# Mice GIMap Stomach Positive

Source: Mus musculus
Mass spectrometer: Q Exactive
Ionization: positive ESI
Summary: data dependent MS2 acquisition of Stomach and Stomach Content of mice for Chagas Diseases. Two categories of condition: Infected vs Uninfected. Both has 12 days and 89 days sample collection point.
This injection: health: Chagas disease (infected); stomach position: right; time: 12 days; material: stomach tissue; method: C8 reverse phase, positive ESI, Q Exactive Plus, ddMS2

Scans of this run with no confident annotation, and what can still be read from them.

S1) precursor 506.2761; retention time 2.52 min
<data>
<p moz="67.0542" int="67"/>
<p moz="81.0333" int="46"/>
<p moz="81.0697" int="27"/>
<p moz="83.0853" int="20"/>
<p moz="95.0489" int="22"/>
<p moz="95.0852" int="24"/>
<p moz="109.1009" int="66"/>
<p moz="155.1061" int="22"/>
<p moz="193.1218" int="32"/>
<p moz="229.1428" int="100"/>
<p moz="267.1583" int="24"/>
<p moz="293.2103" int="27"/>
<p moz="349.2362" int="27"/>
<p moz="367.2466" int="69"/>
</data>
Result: Tentative formulas, best first: C24H44NO8S+ (100% of fragment height). If C24H44NO8S+: fragments: 367.2466 C21H35O5+, 349.2362 C21H33O4+, 293.2103 C18H29O3+, 267.1583 C15H23O4+, 229.1428 C12H21O4+, 193.1218 C12H17O2+, 155.1061 C9H15O2+, 109.1009 C8H13+, 95.0852 C7H11+, 95.0489 C6H7O+, 83.0853 C6H11+, 81.0697 C6H9+, 81.0333 C5H5O+, 67.0542 C5H7+.

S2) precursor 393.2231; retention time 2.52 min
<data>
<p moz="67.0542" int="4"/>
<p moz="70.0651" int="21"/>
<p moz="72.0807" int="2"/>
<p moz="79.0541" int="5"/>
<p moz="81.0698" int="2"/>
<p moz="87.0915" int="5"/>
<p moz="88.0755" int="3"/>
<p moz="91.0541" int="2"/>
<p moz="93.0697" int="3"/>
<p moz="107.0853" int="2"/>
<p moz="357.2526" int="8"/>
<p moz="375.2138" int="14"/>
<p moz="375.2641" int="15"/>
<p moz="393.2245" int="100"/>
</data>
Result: Mass differences fit H2O to 375.2138. By mass alone: 107.0853 C8H11+, 93.0697 C7H9+, 91.0541 C7H7+, 88.0755 C4H10NO+, 87.0915 C4H11N2+, 81.0698 C6H9+, 79.0541 C6H7+, 72.0807 C4H10N+, 70.0651 C4H8N+, 67.0542 C5H7+.

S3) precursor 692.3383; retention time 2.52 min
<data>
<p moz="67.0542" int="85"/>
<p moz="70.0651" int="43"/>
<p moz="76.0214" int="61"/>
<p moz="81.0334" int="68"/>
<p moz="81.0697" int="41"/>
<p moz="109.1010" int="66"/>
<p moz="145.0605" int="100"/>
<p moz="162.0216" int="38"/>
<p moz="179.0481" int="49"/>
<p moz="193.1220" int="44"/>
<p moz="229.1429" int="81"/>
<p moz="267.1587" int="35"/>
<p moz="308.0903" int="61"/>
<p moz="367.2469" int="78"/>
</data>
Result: By mass alone: 145.0605 C5H9N2O3+, 109.1010 C8H13+, 81.0697 C6H9+, 81.0334 C5H5O+, 70.0651 C4H8N+, 67.0542 C5H7+.

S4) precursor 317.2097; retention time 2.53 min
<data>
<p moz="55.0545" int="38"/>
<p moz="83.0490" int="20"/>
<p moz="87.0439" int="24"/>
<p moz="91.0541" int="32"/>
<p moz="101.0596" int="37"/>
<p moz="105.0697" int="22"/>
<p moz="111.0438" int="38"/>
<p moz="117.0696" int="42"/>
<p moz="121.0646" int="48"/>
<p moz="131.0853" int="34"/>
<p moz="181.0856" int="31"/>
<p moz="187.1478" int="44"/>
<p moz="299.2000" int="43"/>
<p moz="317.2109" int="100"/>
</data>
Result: Mass differences fit H2O to 299.2000. By mass alone: 131.0853 C10H11+, 121.0646 C8H9O+, 117.0696 C9H9+, 111.0438 C6H7O2+, 105.0697 C8H9+, 101.0596 C5H9O2+, 91.0541 C7H7+, 87.0439 C4H7O2+, 83.0490 C5H7O+, 55.0545 C4H7+.

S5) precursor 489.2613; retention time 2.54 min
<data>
<p moz="55.0544" int="27" label="C4H7+"/>
<p moz="67.0542" int="70" label="C5H7+"/>
<p moz="81.0333" int="30" label="C5H5O+"/>
<p moz="81.0697" int="25" label="C6H9+"/>
<p moz="83.0490" int="28" label="C5H7O+"/>
<p moz="95.0489" int="24" label="C6H7O+"/>
<p moz="109.1009" int="71" label="C8H13+"/>
<p moz="139.1114" int="100" label="C9H15O+"/>
<p moz="155.1062" int="77" label="C9H15O2+"/>
<p moz="173.1169" int="64" label="C9H17O3+"/>
<p moz="179.0481" int="24"/>
<p moz="193.1219" int="29" label="C12H17O2+"/>
<p moz="211.1323" int="95" label="C12H19O3+"/>
<p moz="293.2104" int="82" label="C18H29O3+ loss of C5H12N2O4S"/>
</data>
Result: Tentative composition C23H41N2O7S+. This ion alone may not settle the call.

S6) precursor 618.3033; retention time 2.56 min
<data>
<p moz="55.0545" int="41" label="C4H7+"/>
<p moz="67.0542" int="87" label="C5H7+"/>
<p moz="76.0214" int="78" label="C2H6NS+"/>
<p moz="109.1009" int="80" label="C8H13+"/>
<p moz="139.1115" int="86" label="C9H15O+"/>
<p moz="145.0604" int="93" label="C5H9N2O3+"/>
<p moz="155.1062" int="61" label="C9H15O2+"/>
<p moz="162.0215" int="50" label="C5H8NO3S+"/>
<p moz="173.1170" int="55" label="C9H17O3+"/>
<p moz="179.0480" int="79"/>
<p moz="211.1324" int="83" label="C12H19O3+"/>
<p moz="293.2104" int="100" label="C18H29O3+"/>
<p moz="308.0903" int="80"/>
<p moz="471.2510" int="39" label="C23H39N2O6S+ loss of C5H9NO4"/>
</data>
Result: Tentative composition C28H48N3O10S+. This ion alone may not settle the call.

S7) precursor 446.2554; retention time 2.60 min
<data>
<p moz="55.0544" int="27" label="C4H7+"/>
<p moz="67.0542" int="58" label="C5H7+"/>
<p moz="81.0333" int="25" label="C5H5O+"/>
<p moz="81.0697" int="32" label="C6H9+"/>
<p moz="93.0697" int="25" label="C7H9+"/>
<p moz="95.0853" int="25" label="C7H11+"/>
<p moz="109.1010" int="60" label="C8H13+"/>
<p moz="139.1115" int="78" label="C9H15O+"/>
<p moz="155.1062" int="51" label="C9H15O2+"/>
<p moz="173.1170" int="52" label="C9H17O3+"/>
<p moz="211.1324" int="41" label="C12H19O3+"/>
<p moz="293.2105" int="100" label="C18H29O3+ loss of C4H11NO3S"/>
<p moz="307.2260" int="25" label="C19H31O3+ loss of C3H9NO3S"/>
<p moz="311.2209" int="31" label="C18H31O4+ loss of C4H9NO2S"/>
</data>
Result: Tentative composition C22H40NO6S+.

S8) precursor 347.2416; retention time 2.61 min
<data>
<p moz="67.0542" int="80" label="C5H7+"/>
<p moz="79.0541" int="63" label="C6H7+"/>
<p moz="81.0697" int="96" label="C6H9+"/>
<p moz="91.0541" int="70" label="C7H7+"/>
<p moz="93.0697" int="77" label="C7H9+"/>
<p moz="95.0853" int="78" label="C7H11+"/>
<p moz="97.0646" int="60" label="C6H9O+"/>
<p moz="105.0697" int="65" label="C8H9+"/>
<p moz="107.0852" int="60" label="C8H11+"/>
<p moz="119.0853" int="54" label="C9H11+"/>
<p moz="121.0646" int="97" label="C8H9O+"/>
<p moz="123.0801" int="50" label="C8H11O+"/>
<p moz="293.2125" int="100"/>
<p moz="329.2104" int="70"/>
</data>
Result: C18H35O6+; most likely C18H34O6 as [M+H]+. No structure assigned.
